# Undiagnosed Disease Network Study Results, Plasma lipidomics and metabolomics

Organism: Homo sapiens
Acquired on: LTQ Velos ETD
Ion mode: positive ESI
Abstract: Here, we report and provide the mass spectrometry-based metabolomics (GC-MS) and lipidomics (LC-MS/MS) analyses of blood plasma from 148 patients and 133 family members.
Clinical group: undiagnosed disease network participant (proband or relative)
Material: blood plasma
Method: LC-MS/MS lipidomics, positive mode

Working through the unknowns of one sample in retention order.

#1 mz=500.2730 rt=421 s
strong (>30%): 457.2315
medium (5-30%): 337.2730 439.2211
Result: A weak lead: LPE 18:2, C23H44NO7P, [M+Na]+. Confidence 0.53.
Peak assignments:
  457.2315 = C21H39NaO7P+ (loss of C2H5N)
  439.2211 = C21H37NaO6P+ (loss of C2H7NO)
  337.2730 = C21H37O3+

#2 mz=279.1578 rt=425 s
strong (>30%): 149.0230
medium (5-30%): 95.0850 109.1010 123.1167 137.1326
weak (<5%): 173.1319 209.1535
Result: Tentatively Dibutyl phthalate, CCCCOC(=O)c1ccccc1C(=O)OCCCC or a related isomer (C16H22O4, [M+H]+). Class: Benzene and substituted derivatives. Confidence 0.50.
Peak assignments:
  149.0230 = C8H5O3+
  137.1326 = C10H17+
  123.1167 = C9H15+
  109.1010 = C8H13+
  95.0850 = C7H11+
Candidates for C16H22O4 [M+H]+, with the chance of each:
  Dibutyl phthalate, CCCCOC(=O)c1ccccc1C(=O)OCCCC: 0.50
  Diisobutyl phthalate, CC(C)COC(=O)c1ccccc1C(=O)OCC(C)C: 0.07
  MEHP, CCCCC(CC)COC(=O)c1ccccc1C(=O)O: 0.05
  none of these: 0.38

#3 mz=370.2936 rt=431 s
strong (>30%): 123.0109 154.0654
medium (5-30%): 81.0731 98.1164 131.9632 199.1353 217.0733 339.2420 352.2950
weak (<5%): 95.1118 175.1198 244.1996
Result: Best ion formula, uncertain: C21H40NO4+.

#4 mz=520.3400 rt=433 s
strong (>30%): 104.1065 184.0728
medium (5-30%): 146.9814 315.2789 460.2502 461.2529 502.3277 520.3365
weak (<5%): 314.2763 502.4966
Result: A weak lead: LPC 18:2, C26H50NO7P, [M+H]+. Confidence 0.59.
Peak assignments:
  520.3365 = C26H51NO7P+ (precursor)
  502.3277 = C26H49NO6P+ (loss of H2O)
  184.0728 = C5H15NO4P+
  104.1065 = C5H14NO+

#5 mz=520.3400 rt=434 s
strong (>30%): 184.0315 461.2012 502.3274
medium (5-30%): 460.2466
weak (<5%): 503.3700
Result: Best ion formula, uncertain: C33H46NO4+. Confidence 0.56.
Peak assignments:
  502.3274 = C33H44NO3+ (loss of H2O)
Candidates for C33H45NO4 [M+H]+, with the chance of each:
  Sespendole, CC(C)=CCc1c(C(O)C2OC2(C)C)ccc2[nH]c3c(c12)CC1CCC2(O)C(C)(C)C(=O)CCC2(C)C31C: 0.42
  none of these: 0.58

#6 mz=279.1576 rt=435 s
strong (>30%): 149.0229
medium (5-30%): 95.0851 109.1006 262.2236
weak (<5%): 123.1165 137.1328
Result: Tentatively Dibutyl phthalate, CCCCOC(=O)c1ccccc1C(=O)OCCCC or a related isomer (C16H22O4, [M+H]+). Class: Benzene and substituted derivatives. Confidence 0.51.
Peak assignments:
  149.0229 = C8H5O3+
  123.1165 = C9H15+
  109.1006 = C8H13+
  95.0851 = C7H11+
Candidates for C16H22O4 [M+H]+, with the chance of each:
  Dibutyl phthalate, CCCCOC(=O)c1ccccc1C(=O)OCCCC: 0.51
  Diisobutyl phthalate, CC(C)COC(=O)c1ccccc1C(=O)OCC(C)C: 0.07
  MEHP, CCCCC(CC)COC(=O)c1ccccc1C(=O)O: 0.05
  none of these: 0.37

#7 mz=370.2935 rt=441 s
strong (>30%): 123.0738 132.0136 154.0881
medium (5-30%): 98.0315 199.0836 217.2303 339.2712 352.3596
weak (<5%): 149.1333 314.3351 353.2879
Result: Best ion formula, uncertain: C21H40NO4+. Some main peaks are unassigned, so the spectrum may be mixed.

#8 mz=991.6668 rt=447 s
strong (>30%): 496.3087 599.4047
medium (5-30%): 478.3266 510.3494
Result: Ion formula C48H101N2O14P2+; adduct and structure open. This scan alone may not settle the call. Confidence 0.97.
Peak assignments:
  478.3266 = C24H49NO6P+
